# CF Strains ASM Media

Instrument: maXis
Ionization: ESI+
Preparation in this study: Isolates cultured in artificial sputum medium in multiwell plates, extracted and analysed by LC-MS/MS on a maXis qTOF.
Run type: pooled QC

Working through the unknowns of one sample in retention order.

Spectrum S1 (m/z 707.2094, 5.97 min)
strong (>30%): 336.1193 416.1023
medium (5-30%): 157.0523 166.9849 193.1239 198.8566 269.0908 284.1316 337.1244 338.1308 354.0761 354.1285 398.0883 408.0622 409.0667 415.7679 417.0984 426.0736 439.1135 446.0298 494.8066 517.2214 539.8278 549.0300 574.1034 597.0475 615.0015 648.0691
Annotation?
Ranked ion formulas (unconfirmed): C23H39N4O21+ (80% of fragment height).

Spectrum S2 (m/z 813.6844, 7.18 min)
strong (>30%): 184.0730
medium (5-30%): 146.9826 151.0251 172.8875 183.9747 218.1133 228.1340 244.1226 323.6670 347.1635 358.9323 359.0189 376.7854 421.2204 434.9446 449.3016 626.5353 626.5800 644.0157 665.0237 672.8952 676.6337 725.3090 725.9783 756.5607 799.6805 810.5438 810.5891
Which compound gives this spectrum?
Likely the lipid SM 42:2;O2 (C47H93N2O6P, [M+H]+). Confidence 0.75.
Peaks: m/z 184.0730 C5H15NO4P+ | m/z 228.1340 C8H23NO4P+ | m/z 449.3016 C23H46O6P+ | m/z 676.6337 C40H87NO4P+ (loss of C7H7NO2)

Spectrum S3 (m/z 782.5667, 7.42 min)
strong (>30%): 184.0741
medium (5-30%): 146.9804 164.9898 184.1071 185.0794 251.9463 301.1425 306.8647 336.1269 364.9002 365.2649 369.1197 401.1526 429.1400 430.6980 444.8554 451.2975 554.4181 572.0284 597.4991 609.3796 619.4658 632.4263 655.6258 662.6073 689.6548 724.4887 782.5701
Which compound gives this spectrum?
Likely formula C44H80NO8P ([M+H]+, ion C44H81NO8P+). Likely class: Glycerophospholipids. Confidence 0.75.
Peaks: m/z 184.0741 C5H15NO4P+ | m/z 451.2975 C26H44O4P+ | m/z 554.4181 C28H61NO7P+ | m/z 632.4263 C33H63NO8P+ (loss of C11H18) | m/z 662.6073 C42H80NO4+ (loss of C2HO4P) | m/z 724.4887 C40H71NO8P+ (loss of C4H10) | m/z 782.5701 C44H81NO8P+ (precursor)

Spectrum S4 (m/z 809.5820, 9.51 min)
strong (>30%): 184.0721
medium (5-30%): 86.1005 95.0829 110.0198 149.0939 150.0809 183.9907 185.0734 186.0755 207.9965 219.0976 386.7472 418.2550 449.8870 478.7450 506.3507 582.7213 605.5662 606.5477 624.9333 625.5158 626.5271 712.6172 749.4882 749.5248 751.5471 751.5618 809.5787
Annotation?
Likely formula C45H78NO8P ([M+NH4]+, ion C45H82N2O8P+). Confidence 0.75.
Peaks: m/z 184.0721 C5H15NO4P+ | m/z 219.0976 C8H15N2O5+ | m/z 606.5477 C38H72NO4+ | m/z 749.5248 C42H74N2O7P+ (loss of C3H8O) | m/z 751.5618 C44H80O7P+ (loss of CH2N2O) | m/z 809.5787 C45H82N2O8P+ (precursor)

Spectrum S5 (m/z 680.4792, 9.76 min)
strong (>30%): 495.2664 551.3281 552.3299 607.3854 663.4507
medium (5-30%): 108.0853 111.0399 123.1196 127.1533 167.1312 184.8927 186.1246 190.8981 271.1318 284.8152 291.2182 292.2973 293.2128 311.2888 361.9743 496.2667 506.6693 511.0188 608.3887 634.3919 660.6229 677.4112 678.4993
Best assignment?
Ion formula probably C42H67NO4P+. This scan alone may not settle the call.

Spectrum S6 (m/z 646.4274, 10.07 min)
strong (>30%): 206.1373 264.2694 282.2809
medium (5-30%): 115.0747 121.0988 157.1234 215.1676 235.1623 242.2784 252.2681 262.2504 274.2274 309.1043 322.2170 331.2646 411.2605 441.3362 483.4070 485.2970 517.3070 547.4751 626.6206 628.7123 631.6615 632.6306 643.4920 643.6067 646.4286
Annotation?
Low-mass fragments fit 157.1234 C9H17O2+.

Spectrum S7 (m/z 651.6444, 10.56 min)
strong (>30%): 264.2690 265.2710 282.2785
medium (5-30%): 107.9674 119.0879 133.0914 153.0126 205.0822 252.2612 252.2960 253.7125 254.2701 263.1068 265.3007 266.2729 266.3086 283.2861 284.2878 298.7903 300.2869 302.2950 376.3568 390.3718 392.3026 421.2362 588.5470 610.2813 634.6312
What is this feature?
Ion formula probably C42H84NO3+. The selected precursor is its M+1 isotope peak.

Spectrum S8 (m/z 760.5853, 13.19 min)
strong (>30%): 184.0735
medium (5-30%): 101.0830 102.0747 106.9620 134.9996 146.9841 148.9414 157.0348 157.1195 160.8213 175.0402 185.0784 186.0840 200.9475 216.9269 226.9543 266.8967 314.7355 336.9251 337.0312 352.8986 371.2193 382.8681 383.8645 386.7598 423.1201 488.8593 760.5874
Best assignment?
Likely the lipid PC 34:1 (C42H82NO8P, [M+H]+). Confidence 0.75.
Peaks: m/z 146.9841 C4H4O4P+ | m/z 175.0402 C10H7O3+ | m/z 184.0735 C5H15NO4P+ | m/z 760.5874 C42H83NO8P+ (precursor)
